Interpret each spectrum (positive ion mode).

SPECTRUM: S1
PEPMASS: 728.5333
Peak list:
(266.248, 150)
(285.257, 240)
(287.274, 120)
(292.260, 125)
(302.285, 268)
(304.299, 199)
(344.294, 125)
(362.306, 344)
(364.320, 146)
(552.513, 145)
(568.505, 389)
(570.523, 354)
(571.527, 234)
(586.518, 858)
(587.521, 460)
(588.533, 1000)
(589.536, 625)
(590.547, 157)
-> Ranked ion formulas (unconfirmed): C40H74NO10+ (97% of fragment height). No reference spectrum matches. RT 15.7 min.

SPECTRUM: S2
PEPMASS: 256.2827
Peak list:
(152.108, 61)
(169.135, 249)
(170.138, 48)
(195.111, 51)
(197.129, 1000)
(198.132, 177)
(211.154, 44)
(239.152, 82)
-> No formula scored well. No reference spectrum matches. RT 0.9 min.

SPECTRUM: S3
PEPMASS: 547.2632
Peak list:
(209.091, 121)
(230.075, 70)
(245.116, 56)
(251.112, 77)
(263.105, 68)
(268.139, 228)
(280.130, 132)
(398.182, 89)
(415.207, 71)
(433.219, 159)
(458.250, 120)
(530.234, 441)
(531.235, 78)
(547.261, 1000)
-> Ranked ion formulas (unconfirmed): C28H39N2O9+ (100% of fragment height); C26H40N2NaO9+ (100% of fragment height). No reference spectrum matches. RT 2.4 min.

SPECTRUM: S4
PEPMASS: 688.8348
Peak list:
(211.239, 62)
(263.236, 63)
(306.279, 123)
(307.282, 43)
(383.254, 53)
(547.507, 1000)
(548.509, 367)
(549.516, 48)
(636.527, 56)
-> Likely inorganic or metal-containing ion. RT 15.0 min.

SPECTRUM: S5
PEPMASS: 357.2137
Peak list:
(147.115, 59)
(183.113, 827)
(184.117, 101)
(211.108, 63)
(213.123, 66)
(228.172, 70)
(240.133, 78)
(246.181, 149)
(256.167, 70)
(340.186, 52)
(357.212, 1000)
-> Ranked ion formulas (unconfirmed): C19H30N2NaO3+ (92% of fragment height). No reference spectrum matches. RT 0.9 min.

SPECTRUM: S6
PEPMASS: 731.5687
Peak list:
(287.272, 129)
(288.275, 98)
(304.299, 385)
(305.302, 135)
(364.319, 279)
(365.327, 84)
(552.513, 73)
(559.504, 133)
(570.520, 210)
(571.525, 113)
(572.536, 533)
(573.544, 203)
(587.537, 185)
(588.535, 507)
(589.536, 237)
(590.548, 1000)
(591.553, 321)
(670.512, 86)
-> Tentatively the lipid PE-Cer 38:2;O3 (C40H79N2O7P, [M+H]+). RT 19.3 min.
Peak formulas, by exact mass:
  287.272 C21H35+
  304.299 C21H38N+
  364.319 C23H42NO2+
  552.513 C38H66NO+
  588.535 C38H70NO3+
  590.548 C38H72NO3+
  670.512 C38H73NO6P+ (loss of C2H7NO)

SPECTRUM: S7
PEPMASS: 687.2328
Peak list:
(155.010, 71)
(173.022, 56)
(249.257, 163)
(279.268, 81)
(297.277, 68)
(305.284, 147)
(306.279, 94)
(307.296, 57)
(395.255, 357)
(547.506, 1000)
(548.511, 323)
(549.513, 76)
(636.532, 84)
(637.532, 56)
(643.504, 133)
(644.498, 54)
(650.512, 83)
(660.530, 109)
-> Ion formula probably C36H40NaO12+. Some main peaks are unassigned, so the spectrum may be mixed. RT 17.6 min.

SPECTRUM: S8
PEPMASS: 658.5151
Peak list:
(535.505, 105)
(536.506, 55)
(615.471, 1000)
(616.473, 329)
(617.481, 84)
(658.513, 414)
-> Ranked ion formulas (unconfirmed): C37H73NO6P+ (100% of fragment height). The first would be C37H72NO6P as [M+H]+. Assuming C37H73NO6P+: main product ions: 615.471 C35H68O6P+, 536.506 C34H66NO3+, 535.505 C35H67O3+. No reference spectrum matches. RT 19.8 min.

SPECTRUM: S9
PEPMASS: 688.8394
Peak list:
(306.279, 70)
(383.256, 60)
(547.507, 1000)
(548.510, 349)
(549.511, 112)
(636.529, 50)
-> Likely inorganic or metal-containing ion. RT 15.4 min.

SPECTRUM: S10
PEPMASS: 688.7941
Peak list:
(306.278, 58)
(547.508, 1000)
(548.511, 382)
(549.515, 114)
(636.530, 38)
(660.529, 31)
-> Likely inorganic or metal-containing ion. RT 16.1 min.

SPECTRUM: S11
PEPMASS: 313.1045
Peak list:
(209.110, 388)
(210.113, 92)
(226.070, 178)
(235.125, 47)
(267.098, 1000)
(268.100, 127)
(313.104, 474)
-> Ion C14H21N2O2S2+, likely [M+H]+ of C14H20N2O2S2; structure open. RT 11.2 min.
Peak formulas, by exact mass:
  209.110 C11H17N2S+
  226.070 C14H12NS+ (loss of H9NO2S)
  235.125 C13H19N2S+ (loss of CH2O2S)
  267.098 C13H19N2S2+ (loss of CH2O2)
  313.104 C14H21N2O2S2+ (precursor)

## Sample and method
Organism or sample type: Sorangium cellulosum
Instrument: maXis 4G
Preparation in this study: Culture extracts (pools of three biological replicates) and medium blank extracts; LC-MS on maXis 4G qTOF, auto-MS2 versus SPL-MS2 acquisition.
Run details: medium: M medium; strain: So ce38; method: auto-MS2; extract: culture extract
Study: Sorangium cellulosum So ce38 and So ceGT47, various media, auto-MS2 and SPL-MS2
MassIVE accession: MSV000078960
